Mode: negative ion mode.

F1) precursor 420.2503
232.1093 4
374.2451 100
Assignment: Best ion formula, uncertain: C22H34N3O5-. Likely class: Benzene and substituted derivatives. (p = 0.82).
Peak assignments: 232.1093: C12H14N3O2-; 374.2451: C21H32N3O3- (loss of CH2O2)

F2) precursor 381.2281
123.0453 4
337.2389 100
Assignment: Ion C21H33O6-, likely [M-H]- of C21H34O6; structure open. (p = 0.80).
Peak assignments: 123.0453: C7H7O2-; 337.2389: C20H33O4- (loss of CO2)

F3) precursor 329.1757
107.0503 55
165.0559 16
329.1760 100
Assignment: Ion C20H25O4-, likely [M-H]- of C20H26O4; structure open. (p = 0.86).
Peak assignments: 107.0503: C7H7O-; 165.0559: C9H9O3-; 329.1760: precursor

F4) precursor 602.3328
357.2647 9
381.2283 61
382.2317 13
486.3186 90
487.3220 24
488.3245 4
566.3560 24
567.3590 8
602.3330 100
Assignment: Best ion formula, uncertain: C28H49ClN5O7-. This scan alone may not settle the call. (p = 0.72).
Peak assignments: 357.2647: C20H37O5-; 486.3186: C24H44N3O7-; 566.3560: C28H48N5O7- (loss of HCl); 602.3330: precursor
Chance of each structure for C28H49N5O7 [M+Cl]-: Isariin C, CCCCCCC1CC(=O)NCC(=O)NC(C(C)C)C(=O)NC(CC(C)C)C(=O)NC(C)C(=O)NC(C)C(=O)O1 0.11; other 0.89

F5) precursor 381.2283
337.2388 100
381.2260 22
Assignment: Ion C21H33O6-, likely [M-H]- of C21H34O6; structure open. (p = 0.80).
Peak assignments: 337.2388: C20H33O4- (loss of CO2); 381.2260: precursor

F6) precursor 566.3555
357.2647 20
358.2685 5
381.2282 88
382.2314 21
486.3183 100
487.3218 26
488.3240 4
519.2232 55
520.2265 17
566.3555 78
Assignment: Ion C28H48N5O7-, likely [M-H]- of C28H49N5O7; structure open. Likely class: Peptidomimetics. This scan alone may not settle the call. (p = 0.92).
Peak assignments: 357.2647: C20H37O5-; 381.2282: C21H33O6-; 486.3183: C24H44N3O7- (loss of C4H4N2); 566.3555: precursor
Chance of each structure for C28H49N5O7 [M-H]-: Isariin C, CCCCCCC1CC(=O)NCC(=O)NC(C(C)C)C(=O)NC(CC(C)C)C(=O)NC(C)C(=O)NC(C)C(=O)O1 0.27; CCCCCCC(C)C1CC(=O)NCC(=O)NC(C)C(=O)NC(CC(C)C)C(=O)NC(C)C(=O)NC(C)C(=O)O1 (in silico) 0.03; other 0.70

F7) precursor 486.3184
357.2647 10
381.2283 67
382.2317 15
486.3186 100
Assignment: Ion C24H44N3O7-, likely [M-H]- of C24H45N3O7; structure open. Likely class: Polypeptides. This scan alone may not settle the call. (p = 0.93).
Peak assignments: 357.2647: C20H37O5-; 381.2283: C21H33O6-; 486.3186: precursor
Chance of each structure for C24H45N3O7 [M-H]-: CCCCCCCCCCC(O)CC(=O)NC(C(=O)NC(C(=O)NCC(=O)O)C(C)C)C(C)O (in silico) 0.06; CCCCCCCCCCC(O)CC(=O)NCC(=O)NC(C(=O)NC(C(=O)O)C(C)O)C(C)C (in silico) 0.04; CCCCCCCCCCC(O)CC(=O)NC(C(=O)NC(C(=O)NCC(=O)O)C(C)O)C(C)C (in silico) 0.04; other 0.86

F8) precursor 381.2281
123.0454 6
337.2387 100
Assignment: Ion C21H33O6-, likely [M-H]- of C21H34O6; structure open. (p = 0.80).
Peak assignments: 123.0454: C7H7O2-; 337.2387: C20H33O4- (loss of CO2)
